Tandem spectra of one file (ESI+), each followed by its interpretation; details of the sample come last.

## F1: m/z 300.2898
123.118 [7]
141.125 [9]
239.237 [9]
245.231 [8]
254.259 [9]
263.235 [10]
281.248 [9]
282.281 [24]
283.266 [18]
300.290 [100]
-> [M+H]+ of C18H37NO2; a weak lead is Palmitoylethanolamide, CCCCCCCCCCCCCCCC(=O)NCCO or something close to it. It comes off at 420 s.

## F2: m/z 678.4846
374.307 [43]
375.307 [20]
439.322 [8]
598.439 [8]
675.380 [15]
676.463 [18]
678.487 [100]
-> Best ion formula, uncertain: C37H70NNaO6P+. This scan alone may not settle the call. (p = 0.70). It comes off at 454 s.
Assigned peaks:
678.487 = precursor
439.322 = C25H46NO3P+•

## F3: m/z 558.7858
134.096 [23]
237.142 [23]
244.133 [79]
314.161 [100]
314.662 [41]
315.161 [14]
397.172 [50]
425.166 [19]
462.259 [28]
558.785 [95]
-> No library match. No confident formula. Low-mass fragments fit 134.096 C9H12N+. It comes off at 395 s.

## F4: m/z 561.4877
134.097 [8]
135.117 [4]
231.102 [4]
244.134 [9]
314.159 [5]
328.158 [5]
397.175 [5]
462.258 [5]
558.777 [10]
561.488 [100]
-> Best ion formula, uncertain: C36H65O4+. This scan alone may not settle the call. It comes off at 363 s.

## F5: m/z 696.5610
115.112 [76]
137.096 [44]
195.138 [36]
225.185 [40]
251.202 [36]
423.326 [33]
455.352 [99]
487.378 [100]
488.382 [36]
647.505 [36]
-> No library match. No confident formula. It comes off at 458 s.

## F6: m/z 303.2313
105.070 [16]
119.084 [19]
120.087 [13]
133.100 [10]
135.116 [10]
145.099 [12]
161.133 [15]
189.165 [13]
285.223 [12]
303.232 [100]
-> The ion is C20H31O2+. (p = 1.00). It comes off at 452 s.
Assigned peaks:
303.232 = precursor
285.223 = C20H29O+ loss of H2O
161.133 = C12H17+
135.116 = C10H15+
133.100 = C10H13+
105.070 = C8H9+

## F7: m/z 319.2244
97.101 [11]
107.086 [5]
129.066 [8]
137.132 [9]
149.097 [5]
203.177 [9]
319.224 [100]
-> Best ion formula, uncertain: C18H32NaO3+. This scan alone may not settle the call. (p = 0.87). It comes off at 409 s.
Assigned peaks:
319.224 = precursor
149.097 = C10H13O+
137.132 = C10H17+
107.086 = C8H11+
97.101 = C7H13+

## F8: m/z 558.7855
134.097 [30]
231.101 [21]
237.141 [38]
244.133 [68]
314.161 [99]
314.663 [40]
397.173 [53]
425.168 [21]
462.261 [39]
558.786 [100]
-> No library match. No confident formula. Low-mass fragments fit 134.097 C9H12N+. It comes off at 355 s.

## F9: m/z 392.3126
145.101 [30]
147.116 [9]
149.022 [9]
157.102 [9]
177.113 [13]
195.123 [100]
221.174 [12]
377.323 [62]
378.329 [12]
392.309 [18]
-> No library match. No confident formula. Low-mass fragments fit 147.116 C11H15+, 145.101 C11H13+. It comes off at 446 s.

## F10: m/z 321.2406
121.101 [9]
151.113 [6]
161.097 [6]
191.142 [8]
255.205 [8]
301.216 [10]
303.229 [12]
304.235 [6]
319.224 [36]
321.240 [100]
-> Best ion formula, uncertain: C20H33O3+. Another ion of the same compound would help confirm this. It comes off at 373 s.

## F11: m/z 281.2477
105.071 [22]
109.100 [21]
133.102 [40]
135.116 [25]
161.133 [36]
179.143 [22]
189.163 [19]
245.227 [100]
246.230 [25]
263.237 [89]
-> C18H33O2+; most likely C18H32O2 as [M+H]+. No structure assigned. Likely class: Fatty Acyls. (p = 0.81). It comes off at 363 s.
Assigned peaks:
263.237 = C18H31O+ loss of H2O
245.227 = C18H29+ loss of 2 H2O
179.143 = C12H19O+
135.116 = C10H15+
133.102 = C10H13+
109.100 = C8H13+
105.071 = C8H9+

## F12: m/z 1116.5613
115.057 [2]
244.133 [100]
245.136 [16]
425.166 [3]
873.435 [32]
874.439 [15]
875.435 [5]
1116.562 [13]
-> [M+H]+ of C57H81N9O10S2; a weak lead is Grassypeptolide E, CCC1N=C(O)C2(C)CSC(=N2)C(Cc2ccccc2)N(C)C(=O)C2CCCN2C(=O)C(C(C)C)N(C)C(=O)C(Cc2ccccc2)OC(=O)C(C)C(C)N=C(O)C(C(C)O)N=C(O)C(CC(C)C)N(C)C(=O)C2CSC1=N2 or something close to it. (p = 0.56). It comes off at 354 s.
Chance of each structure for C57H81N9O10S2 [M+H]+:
Grassypeptolide E, CCC1N=C(O)C2(C)CSC(=N2)C(Cc2ccccc2)N(C)C(=O)C2CCCN2C(=O)C(C(C)C)N(C)C(=O)C(Cc2ccccc2)OC(=O)C(C)C(C)N=C(O)C(C(C)O)N=C(O)C(CC(C)C)N(C)C(=O)C2CSC1=N2, p=56%
other, p=44%

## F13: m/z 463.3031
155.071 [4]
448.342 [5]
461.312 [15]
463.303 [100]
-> Best ion formula, uncertain: C25H44NaO6+. Another ion of the same compound would help confirm this. It comes off at 394 s.

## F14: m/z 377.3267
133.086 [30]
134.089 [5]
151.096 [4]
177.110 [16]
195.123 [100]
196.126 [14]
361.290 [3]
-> [M+H]+ of C21H44O5; a weak lead is 2-[2-[2-(2-tridecoxyethoxy)ethoxy]ethoxy]ethanol, CCCCCCCCCCCCCOCCOCCOCCOCCO or something close to it. Likely class: Organooxygen compounds. (p = 0.57). It comes off at 434 s.
Assigned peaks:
195.123 = C8H19O5+
Chance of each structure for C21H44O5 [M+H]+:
2-[2-[2-(2-tridecoxyethoxy)ethoxy]ethoxy]ethanol, CCCCCCCCCCCCCOCCOCCOCCOCCO, p=57%
other, p=43%

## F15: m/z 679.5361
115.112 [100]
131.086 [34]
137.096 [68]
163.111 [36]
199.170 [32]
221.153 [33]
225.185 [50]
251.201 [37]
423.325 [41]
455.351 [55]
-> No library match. No confident formula. Low-mass fragments fit 131.086 C10H11+, 115.112 C7H15O+. It comes off at 458 s.

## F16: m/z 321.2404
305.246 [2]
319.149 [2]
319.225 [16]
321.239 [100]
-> The ion is C18H34NaO3+. It comes off at 417 s.

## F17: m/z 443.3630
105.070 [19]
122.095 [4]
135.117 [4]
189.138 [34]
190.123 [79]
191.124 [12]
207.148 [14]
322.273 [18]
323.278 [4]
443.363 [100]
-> C28H47N2O2+; most likely C28H46N2O2 as [M+H]+. No structure assigned. (p = 0.87). It comes off at 461 s.
Assigned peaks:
443.363 = precursor
322.273 = C20H36NO2+
207.148 = C12H19N2O+
190.123 = C12H16NO+
189.138 = C12H17N2+
135.117 = C10H15+
105.070 = C8H9+
Chance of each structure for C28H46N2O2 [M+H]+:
CCCCCCC=CCCCCCCCC(=O)NCCCC(=O)NCCc1ccccc1 (in silico), p=23%
other, p=77%

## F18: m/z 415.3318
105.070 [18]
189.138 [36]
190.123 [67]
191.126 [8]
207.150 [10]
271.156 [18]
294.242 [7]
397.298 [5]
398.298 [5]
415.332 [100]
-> C26H43N2O2+; most likely C26H42N2O2 as [M+H]+. No structure assigned. (p = 0.84). It comes off at 396 s.
Assigned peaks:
415.332 = precursor
294.242 = C18H32NO2+
271.156 = C17H21NO2+•
207.150 = C12H19N2O+
190.123 = C12H16NO+
189.138 = C12H17N2+
105.070 = C8H9+
Chance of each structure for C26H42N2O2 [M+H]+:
CCCCC=CCCCCCCCC(=O)NCCCC(=O)NCCc1ccccc1 (in silico), p=18%
other, p=82%

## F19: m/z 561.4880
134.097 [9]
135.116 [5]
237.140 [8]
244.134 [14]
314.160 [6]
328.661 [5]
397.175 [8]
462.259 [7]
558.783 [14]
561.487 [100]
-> Best ion formula, uncertain: C36H65O4+. It comes off at 366 s.

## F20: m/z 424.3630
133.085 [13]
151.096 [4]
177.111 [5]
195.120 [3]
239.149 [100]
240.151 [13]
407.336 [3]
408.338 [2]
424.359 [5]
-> [M+NH4]+ of C22H46O6; probably Laureth-5, CCCCCCCCCCCCOCCOCCOCCOCCOCCO or a near isomer. Likely class: Organooxygen compounds. (p = 0.74). It comes off at 388 s.
Assigned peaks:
424.359 = precursor
239.149 = C10H23O6+
Chance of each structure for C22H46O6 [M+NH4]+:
Laureth-5, CCCCCCCCCCCCOCCOCCOCCOCCOCCO, p=42%
CCCCCCCCCCC(C)OCCOCCOCCOCCOCCO, p=19%
other, p=39%

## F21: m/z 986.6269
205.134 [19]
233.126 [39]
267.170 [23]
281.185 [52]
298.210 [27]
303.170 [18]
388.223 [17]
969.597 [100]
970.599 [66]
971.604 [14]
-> Best ion formula, uncertain: C50H84N9O11+. Another ion of the same compound would help confirm this. (p = 0.78). It comes off at 337 s.
Assigned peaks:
970.599 = C49H80N9O11+ loss of CH4
969.597 = C50H81N8O11+ loss of NH3
303.170 = C17H23N2O3+
267.170 = C14H23N2O3+
233.126 = C9H13N8+
205.134 = C12H17N2O+

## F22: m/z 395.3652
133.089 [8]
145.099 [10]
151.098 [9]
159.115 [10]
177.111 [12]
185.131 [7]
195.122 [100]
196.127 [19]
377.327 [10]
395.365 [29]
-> The ion is C29H47+. This scan alone may not settle the call. Some main peaks are unassigned, so the spectrum may be mixed. It comes off at 441 s.

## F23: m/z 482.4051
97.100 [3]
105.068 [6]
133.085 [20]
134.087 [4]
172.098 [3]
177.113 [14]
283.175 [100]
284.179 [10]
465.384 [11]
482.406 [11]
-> C25H56NO7+; most likely C25H52O7 as [M+NH4]+. No structure assigned. Likely class: Organooxygen compounds. This scan alone may not settle the call. (p = 0.86). It comes off at 426 s.
Assigned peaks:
482.406 = precursor
283.175 = C12H27O7+
Chance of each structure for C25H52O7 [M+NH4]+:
CCCCCCCCCCCCCOCCOCCOCCOCCOCCOCCO, p=18%
CCCCCCCCCCCC(C)OCCOCCOCCOCCOCCOCCO (in silico), p=8%
other, p=74%

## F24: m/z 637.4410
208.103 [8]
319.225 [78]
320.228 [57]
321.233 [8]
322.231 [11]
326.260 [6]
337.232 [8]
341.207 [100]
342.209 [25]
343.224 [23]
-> Best ion formula, uncertain: C35H61N2O8+. This scan alone may not settle the call. (p = 0.77). It comes off at 387 s.
Assigned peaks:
343.224 = C17H31N2O5+
341.207 = C17H29N2O5+
337.232 = C15H33N2O6+
319.225 = C20H31O3+

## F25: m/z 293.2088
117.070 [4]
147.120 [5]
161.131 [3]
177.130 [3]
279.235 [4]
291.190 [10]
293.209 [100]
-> The ion is C16H30NaO3+. Another ion of the same compound would help confirm this. It comes off at 335 s.

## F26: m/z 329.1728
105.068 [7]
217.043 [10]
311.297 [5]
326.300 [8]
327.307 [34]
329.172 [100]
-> The ion is C18H26NaO4+. This scan alone may not settle the call. It comes off at 441 s.

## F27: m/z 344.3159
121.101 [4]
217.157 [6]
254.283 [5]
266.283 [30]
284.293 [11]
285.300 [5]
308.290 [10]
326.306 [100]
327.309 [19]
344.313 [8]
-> Probably Cer 20:0;O2, C20H41NO3, as [M+H]+. (p = 0.88). It comes off at 397 s.
Assigned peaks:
344.313 = precursor
326.306 = C20H40NO2+ loss of H2O
284.293 = C18H38NO+ loss of C2H4O2
266.283 = C18H36N+ loss of C2H6O3
254.283 = C17H36N+ loss of C3H6O3
121.101 = C9H13+

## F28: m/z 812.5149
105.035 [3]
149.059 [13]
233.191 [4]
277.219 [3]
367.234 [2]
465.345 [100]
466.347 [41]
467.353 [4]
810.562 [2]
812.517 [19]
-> Best ion formula, uncertain: C43H74NO13+. Likely class: Benzene and substituted derivatives. (p = 0.86). It comes off at 463 s.
Assigned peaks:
812.517 = precursor
233.191 = C16H25O+
149.059 = C9H9O2+

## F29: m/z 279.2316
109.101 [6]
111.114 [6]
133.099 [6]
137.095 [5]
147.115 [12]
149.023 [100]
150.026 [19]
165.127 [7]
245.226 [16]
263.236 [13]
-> Best ion formula, uncertain: C18H31O2+. This scan alone may not settle the call. Some main peaks are unassigned, so the spectrum may be mixed. It comes off at 371 s.

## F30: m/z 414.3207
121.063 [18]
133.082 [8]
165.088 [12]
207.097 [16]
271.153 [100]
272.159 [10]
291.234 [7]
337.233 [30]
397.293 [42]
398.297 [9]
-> [M+NH4]+ of C23H40O5; a weak lead is CCCCCCC(C)(C)c1ccc(OCCOCCOCCOCCO)cc1 or something close to it. (p = 0.50). It comes off at 386 s.
Assigned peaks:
397.293 = C23H41O5+ loss of NH3
271.153 = C14H23O5+
Chance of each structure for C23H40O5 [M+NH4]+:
CCCCCCC(C)(C)c1ccc(OCCOCCOCCOCCO)cc1, p=41%
other, p=59%

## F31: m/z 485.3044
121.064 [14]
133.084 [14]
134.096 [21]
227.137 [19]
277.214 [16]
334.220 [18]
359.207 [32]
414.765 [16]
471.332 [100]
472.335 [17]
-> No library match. No confident formula. Low-mass fragments fit 134.096 C9H12N+. It comes off at 333 s.

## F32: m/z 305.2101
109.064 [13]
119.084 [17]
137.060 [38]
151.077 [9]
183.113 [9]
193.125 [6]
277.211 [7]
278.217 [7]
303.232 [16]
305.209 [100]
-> Best ion formula, uncertain: C19H29O3+. Another ion of the same compound would help confirm this. It comes off at 344 s.

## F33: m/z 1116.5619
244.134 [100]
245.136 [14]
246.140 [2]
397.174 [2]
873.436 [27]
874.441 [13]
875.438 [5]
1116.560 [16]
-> [M+H]+ of C57H81N9O10S2; a weak lead is Grassypeptolide E, CCC1N=C(O)C2(C)CSC(=N2)C(Cc2ccccc2)N(C)C(=O)C2CCCN2C(=O)C(C(C)C)N(C)C(=O)C(Cc2ccccc2)OC(=O)C(C)C(C)N=C(O)C(C(C)O)N=C(O)C(CC(C)C)N(C)C(=O)C2CSC1=N2 or something close to it. (p = 0.57). It comes off at 394 s.
Chance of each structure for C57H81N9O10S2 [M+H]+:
Grassypeptolide E, CCC1N=C(O)C2(C)CSC(=N2)C(Cc2ccccc2)N(C)C(=O)C2CCCN2C(=O)C(C(C)C)N(C)C(=O)C(Cc2ccccc2)OC(=O)C(C)C(C)N=C(O)C(C(C)O)N=C(O)C(CC(C)C)N(C)C(=O)C2CSC1=N2, p=57%
other, p=43%

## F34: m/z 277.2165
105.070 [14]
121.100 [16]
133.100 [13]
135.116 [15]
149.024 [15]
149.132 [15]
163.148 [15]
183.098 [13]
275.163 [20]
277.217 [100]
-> The ion is C18H29O2+. (p = 1.00). It comes off at 415 s.
Assigned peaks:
277.217 = precursor
163.148 = C12H19+
149.132 = C11H17+
135.116 = C10H15+
133.100 = C10H13+
121.100 = C9H13+
105.070 = C8H9+

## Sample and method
Sample origin: Cyanobacteria
Acquired on: maXis
Project: Cyanobacteria Plate 32 33 34
MassIVE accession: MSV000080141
